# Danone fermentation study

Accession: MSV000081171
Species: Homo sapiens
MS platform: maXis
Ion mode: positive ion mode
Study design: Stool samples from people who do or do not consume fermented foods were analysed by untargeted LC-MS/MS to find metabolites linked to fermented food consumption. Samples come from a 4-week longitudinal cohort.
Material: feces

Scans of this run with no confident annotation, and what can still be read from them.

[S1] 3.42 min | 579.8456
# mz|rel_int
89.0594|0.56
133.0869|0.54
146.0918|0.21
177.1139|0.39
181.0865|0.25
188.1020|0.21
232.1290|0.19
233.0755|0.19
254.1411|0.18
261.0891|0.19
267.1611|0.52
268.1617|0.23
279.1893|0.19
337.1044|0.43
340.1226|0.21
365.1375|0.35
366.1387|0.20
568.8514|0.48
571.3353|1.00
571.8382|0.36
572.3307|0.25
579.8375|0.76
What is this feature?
Fragments with one fitting formula: 146.0918 C5H12N3O2+, 89.0594 C4H9O2+. No confident formula. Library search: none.

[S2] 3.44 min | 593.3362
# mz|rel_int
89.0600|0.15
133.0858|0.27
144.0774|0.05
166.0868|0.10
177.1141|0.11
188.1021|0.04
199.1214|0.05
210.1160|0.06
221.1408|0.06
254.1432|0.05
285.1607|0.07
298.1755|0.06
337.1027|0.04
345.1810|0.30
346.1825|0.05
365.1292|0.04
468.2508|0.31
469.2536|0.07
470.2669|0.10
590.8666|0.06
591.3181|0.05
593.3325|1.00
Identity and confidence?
Best ion formula, uncertain: C33H45N4O6+. A better scan would help confirm this. Confidence 0.64.
Annotated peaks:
  144.0774 C5H10N3O2+
  166.0868 C9H12NO2+
  188.1021 C7H14N3O3+
  210.1160 C14H14N2+•
  285.1607 C17H21N2O2+
  298.1755 C14H24N3O4+
  345.1810 C19H25N2O4+
  593.3325 precursor

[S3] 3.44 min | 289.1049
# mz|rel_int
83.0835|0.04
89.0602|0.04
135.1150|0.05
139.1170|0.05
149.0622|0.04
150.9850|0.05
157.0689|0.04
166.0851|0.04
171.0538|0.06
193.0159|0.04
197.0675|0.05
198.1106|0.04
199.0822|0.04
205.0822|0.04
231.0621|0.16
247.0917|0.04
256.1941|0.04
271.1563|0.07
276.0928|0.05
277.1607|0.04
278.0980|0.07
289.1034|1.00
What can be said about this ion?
Best ion formula, uncertain: C14H18NaO5+.

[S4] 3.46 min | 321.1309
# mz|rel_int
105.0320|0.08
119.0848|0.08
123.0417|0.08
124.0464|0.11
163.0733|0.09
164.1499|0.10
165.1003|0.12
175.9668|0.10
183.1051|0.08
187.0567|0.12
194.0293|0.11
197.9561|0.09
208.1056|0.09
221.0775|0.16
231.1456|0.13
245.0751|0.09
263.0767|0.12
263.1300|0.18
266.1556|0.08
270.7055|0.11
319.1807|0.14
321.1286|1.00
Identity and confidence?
Best ion formula, uncertain: C15H22NaO6+.

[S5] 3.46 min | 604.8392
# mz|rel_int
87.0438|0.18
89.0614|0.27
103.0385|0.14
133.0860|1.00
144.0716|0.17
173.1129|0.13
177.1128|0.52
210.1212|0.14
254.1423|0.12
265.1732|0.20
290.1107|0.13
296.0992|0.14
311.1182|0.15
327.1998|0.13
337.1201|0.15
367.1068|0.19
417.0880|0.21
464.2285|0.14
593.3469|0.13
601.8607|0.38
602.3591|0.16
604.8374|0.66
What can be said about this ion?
Fragments with one fitting formula: 133.0860 C6H13O3+, 103.0385 C4H7O3+, 87.0438 C4H7O2+. No confident formula. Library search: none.

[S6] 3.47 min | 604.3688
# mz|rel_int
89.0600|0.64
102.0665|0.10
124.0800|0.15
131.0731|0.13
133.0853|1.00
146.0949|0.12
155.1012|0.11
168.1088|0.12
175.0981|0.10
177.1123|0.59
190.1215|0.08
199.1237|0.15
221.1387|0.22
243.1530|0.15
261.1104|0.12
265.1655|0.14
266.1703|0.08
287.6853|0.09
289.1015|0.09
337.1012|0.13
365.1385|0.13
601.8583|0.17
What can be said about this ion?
Ion formula C30H54NO11+; adduct and structure open. A better scan would help confirm this. Confidence 0.94.
Annotated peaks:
  89.0600 C4H9O2+
  131.0731 C9H9N+•
  133.0853 C6H13O3+
  175.0981 C11H13NO+•
  177.1123 C8H17O4+
  190.1215 C12H16NO+
  221.1387 C10H21O5+
  261.1104 C15H17O4+
  265.1655 C12H25O6+
  289.1015 C23H13+
  337.1012 C12H19NO10+•

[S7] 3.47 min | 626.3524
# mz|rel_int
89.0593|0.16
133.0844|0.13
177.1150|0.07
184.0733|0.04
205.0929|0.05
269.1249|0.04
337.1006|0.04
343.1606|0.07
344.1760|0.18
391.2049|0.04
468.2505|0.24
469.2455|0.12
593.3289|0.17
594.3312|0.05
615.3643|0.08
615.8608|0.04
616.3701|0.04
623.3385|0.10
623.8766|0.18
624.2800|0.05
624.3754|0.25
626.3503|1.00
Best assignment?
Best ion formula, uncertain: C30H53NNaO11+. This ion alone may not settle the call.

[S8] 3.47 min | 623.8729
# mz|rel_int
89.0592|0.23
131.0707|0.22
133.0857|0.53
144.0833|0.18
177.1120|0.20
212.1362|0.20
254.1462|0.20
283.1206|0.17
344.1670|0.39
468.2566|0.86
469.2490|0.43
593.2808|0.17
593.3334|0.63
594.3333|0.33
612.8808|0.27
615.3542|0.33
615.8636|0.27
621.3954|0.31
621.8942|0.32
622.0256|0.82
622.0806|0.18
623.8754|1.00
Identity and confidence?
Fragments with one fitting formula: 131.0707 C6H11O3+, 89.0592 C4H9O2+. No confident formula. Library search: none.

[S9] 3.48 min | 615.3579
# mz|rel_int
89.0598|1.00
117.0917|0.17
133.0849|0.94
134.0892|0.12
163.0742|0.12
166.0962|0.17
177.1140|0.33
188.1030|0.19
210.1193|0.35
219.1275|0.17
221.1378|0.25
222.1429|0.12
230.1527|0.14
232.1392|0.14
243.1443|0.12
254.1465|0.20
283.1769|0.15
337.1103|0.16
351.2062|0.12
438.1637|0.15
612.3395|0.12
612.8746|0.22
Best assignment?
Fragments with one fitting formula: 117.0917 C6H13O2+, 89.0598 C4H9O2+. No confident formula. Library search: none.

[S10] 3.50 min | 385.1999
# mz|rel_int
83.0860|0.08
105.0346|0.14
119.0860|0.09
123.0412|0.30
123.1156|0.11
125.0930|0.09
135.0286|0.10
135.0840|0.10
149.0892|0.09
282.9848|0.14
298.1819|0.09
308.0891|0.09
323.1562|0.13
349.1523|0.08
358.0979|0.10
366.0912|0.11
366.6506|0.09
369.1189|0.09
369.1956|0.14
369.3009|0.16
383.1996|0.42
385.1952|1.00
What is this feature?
Fragments with one fitting formula: 119.0860 C9H11+, 83.0860 C6H11+. No confident formula. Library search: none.

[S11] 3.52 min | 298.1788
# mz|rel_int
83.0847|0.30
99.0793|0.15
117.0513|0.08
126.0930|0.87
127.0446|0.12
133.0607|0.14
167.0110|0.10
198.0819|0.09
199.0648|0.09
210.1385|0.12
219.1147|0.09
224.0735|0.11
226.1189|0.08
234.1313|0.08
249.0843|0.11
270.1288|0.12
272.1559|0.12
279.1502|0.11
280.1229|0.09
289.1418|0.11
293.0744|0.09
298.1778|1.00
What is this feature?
Best ion formula, uncertain: C17H25NNaO2+. A better scan would help confirm this.

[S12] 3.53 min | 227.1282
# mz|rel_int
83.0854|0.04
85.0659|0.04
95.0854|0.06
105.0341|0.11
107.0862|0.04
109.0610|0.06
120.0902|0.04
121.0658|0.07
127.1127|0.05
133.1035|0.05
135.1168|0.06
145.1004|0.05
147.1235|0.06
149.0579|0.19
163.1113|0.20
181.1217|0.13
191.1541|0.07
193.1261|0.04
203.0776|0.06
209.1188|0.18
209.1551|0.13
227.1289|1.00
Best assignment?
Ion formula C12H19O4+; adduct and structure open.

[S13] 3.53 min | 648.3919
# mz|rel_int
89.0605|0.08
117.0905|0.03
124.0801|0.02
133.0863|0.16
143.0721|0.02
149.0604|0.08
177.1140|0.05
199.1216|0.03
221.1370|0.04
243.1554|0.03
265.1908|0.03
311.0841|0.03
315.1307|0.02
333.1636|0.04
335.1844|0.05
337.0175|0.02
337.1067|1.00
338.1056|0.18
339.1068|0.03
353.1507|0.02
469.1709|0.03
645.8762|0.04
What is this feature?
Fragments with one fitting formula: 133.0863 C6H13O3+, 89.0605 C4H9O2+. No confident formula. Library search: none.

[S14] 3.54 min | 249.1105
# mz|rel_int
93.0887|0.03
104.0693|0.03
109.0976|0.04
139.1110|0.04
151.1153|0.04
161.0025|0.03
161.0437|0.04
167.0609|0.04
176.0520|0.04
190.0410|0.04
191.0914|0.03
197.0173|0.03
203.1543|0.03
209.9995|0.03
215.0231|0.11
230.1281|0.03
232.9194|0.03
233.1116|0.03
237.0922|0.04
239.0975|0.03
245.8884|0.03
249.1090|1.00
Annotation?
Best ion formula, uncertain: C12H18NaO4+. A better scan would help confirm this.

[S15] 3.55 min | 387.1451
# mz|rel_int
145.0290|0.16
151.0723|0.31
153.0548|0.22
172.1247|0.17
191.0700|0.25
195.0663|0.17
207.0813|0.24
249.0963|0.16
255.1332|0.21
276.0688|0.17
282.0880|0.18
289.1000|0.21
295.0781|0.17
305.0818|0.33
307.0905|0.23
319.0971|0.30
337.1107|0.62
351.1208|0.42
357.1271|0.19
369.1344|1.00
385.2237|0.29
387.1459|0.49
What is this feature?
Ion formula C21H23O7+; adduct and structure open. A better scan would help confirm this.
